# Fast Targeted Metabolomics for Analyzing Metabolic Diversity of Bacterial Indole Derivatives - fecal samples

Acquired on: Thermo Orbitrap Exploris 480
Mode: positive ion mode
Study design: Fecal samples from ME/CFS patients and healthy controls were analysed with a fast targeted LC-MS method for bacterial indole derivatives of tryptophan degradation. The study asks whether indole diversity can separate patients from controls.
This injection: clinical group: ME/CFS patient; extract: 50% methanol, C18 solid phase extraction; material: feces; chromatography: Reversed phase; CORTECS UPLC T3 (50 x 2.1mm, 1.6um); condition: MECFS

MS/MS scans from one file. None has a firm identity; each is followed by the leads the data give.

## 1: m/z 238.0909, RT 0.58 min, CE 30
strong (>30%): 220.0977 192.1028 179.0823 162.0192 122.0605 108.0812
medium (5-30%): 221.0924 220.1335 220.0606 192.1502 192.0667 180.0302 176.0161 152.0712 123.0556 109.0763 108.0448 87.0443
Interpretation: Fragments with one fitting formula: 152.0712 C8H10NO2+, 122.0605 C7H8NO+, 108.0812 C7H10N+, 108.0448 C6H6NO+, 87.0443 C4H7O2+.

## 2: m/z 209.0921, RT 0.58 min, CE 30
strong (>30%): 132.0483 123.0921 [C7H11N2+] 87.0444 [C4H7O2+]
medium (5-30%): 209.0925 [precursor] 181.0979 [C9H13N2O2+]
weak (<5%): 191.0822 [C10H11N2O2+]
Interpretation: Ion C10H13N2O3+, likely [M+H]+ of C10H12N2O3; structure open. This scan alone may not settle the call. Confidence 0.77.

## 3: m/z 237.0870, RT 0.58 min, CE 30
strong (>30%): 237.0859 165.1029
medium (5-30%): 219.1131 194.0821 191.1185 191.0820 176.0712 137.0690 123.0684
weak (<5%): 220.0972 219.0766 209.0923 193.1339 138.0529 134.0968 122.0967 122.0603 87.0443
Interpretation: Precursor loses H2O to 219.0766, HNCO to 194.0821, CH2O2 to 191.0820. Fragments with one fitting formula: 165.1029 C9H13N2O+, 134.0968 C9H12N+, 122.0967 C8H12N+, 122.0603 C7H8NO+, 87.0443 C4H7O2+.

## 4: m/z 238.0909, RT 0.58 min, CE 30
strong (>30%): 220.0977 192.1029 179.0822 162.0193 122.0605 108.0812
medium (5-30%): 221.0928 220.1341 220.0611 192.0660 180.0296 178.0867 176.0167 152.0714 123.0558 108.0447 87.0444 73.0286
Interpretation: Fragments with one fitting formula: 152.0714 C8H10NO2+, 122.0605 C7H8NO+, 108.0812 C7H10N+, 108.0447 C6H6NO+, 87.0444 C4H7O2+, 73.0286 C3H5O2+.

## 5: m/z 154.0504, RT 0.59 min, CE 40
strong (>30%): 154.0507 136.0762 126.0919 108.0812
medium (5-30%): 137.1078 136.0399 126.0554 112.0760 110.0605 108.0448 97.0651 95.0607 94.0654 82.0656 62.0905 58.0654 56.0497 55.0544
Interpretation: Ion C7H8NO3+, likely [M+H]+ of C7H7NO3; structure open.

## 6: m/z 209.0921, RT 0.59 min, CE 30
strong (>30%): 132.0483 123.0922 [C7H11N2+] 87.0444 [C4H7O2+]
medium (5-30%): 209.0926 [precursor] 181.0978 [C9H13N2O2+] 137.1079 [C8H13N2+]
Interpretation: Best ion formula, uncertain: C10H13N2O3+. This scan alone may not settle the call. Confidence 0.76.

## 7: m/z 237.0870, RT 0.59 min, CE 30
strong (>30%): 237.0858 [precursor]
medium (5-30%): 219.1130 191.1187 191.0820 165.1029 137.0690 [C5H10N2NaO+]
weak (<5%): 219.0770 213.9235 192.9812 176.0717 175.0083 151.0872 [C8H11N2O+] 140.0689 [C5H11NNaO2+] 138.0530 [C5H9NNaO2+] 123.0684 [C7H9NO+•] 115.0870 [C5H11N2O+] 114.0666 87.0443 [C4H7O2+]
Interpretation: Ion C9H14N2NaO4+, likely [M+Na]+ of C9H14N2O4; structure open. Confidence 0.72.

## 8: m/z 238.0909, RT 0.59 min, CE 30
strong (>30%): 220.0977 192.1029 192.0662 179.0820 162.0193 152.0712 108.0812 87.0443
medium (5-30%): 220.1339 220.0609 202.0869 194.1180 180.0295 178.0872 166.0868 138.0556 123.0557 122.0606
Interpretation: Fragments with one fitting formula: 152.0712 C8H10NO2+, 138.0556 C7H8NO2+, 122.0606 C7H8NO+, 108.0812 C7H10N+, 87.0443 C4H7O2+.
